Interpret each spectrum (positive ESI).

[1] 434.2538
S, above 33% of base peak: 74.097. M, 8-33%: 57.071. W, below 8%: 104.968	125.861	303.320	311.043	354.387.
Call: Ranked ion formulas (unconfirmed): C24H36NO6+ 0.27. By mass alone: 74.097 C4H12N+. Retention 6.2 min.

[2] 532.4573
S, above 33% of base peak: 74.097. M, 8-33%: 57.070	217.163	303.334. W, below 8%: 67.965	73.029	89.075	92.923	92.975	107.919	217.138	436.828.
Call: Ranked ion formulas (unconfirmed): C30H62NO6+ 0.76. If C30H62NO6+: fragment formulas: 73.029 C3H5O2+, 57.070 C4H9+. Retention 11.1 min.

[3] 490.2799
S, above 33% of base peak: 74.097 [C4H12N+]. M, 8-33%: 57.071 [C4H9+]. W, below 8%: 179.953	206.769	303.321	342.136.
Call: Best ion formula, uncertain: C27H40NO7+. This ion alone may not settle the call. Retention 7.4 min.

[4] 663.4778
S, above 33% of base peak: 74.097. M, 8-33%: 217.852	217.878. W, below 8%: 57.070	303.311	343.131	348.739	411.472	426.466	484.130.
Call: By mass alone: 74.097 C4H12N+, 57.070 C4H9+. Retention 9.6 min.

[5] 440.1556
S, above 33% of base peak: 74.097 [C4H12N+]. M, 8-33%: 57.071 [C4H9+]. W, below 8%: 83.050 [C5H7O+]	91.997 [CH2NO4+]	201.089	350.268	376.101	405.120 [C20H21O9+ (H2O + NH3 lost)]	433.137.
Call: Best ion formula, uncertain: C20H26NO10+. This ion alone may not settle the call. Retention 2.4 min.

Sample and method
Source given for the study: environmental samples
Instrument: Q Exactive
Method: LC-MS/MS positive mode, Q Exactive
Setting: CTD cast seawater
Material: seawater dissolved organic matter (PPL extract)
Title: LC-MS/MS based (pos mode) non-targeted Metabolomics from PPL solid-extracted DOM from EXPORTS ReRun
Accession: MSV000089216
